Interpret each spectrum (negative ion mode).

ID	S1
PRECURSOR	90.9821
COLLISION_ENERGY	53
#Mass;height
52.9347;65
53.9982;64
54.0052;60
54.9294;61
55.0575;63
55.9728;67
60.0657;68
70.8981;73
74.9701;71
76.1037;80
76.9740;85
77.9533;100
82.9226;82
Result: Likely inorganic or metal-containing ion. (p = 0.65) The spectrum may be mixed. tR 23.2 min.

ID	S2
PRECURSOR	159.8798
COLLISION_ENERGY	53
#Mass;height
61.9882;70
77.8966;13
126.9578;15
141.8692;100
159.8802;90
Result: Likely inorganic or metal-containing ion. (p = 0.65). tR 25.6 min.

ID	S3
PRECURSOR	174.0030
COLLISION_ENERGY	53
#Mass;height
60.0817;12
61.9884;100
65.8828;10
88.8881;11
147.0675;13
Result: Unassigned. tR 25.7 min.

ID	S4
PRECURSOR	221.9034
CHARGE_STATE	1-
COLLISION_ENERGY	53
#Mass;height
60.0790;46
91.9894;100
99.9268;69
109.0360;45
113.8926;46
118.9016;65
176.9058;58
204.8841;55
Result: Likely inorganic or metal-containing ion. (p = 0.65). tR 28.5 min.

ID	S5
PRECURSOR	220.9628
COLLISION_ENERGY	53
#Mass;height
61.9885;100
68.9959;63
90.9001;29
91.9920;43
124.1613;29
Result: Ion formula probably C3H2ClF6O2-. The selected precursor is its M+2 isotope peak. tR 30.6 min.

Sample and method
MS platform: Thermo Q Exactive Orbitrap
Study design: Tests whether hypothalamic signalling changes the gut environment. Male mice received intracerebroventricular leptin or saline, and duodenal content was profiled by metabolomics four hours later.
Run details: run type: pooled QC; chromatography: HILIC; Merck SeQuant ZIC-HILIC (150 x 2.1 mm, 5 µm); material: Duodenum
Data set: Rapid modulation of gut microbiota composition by hypothalamic circuits in mice
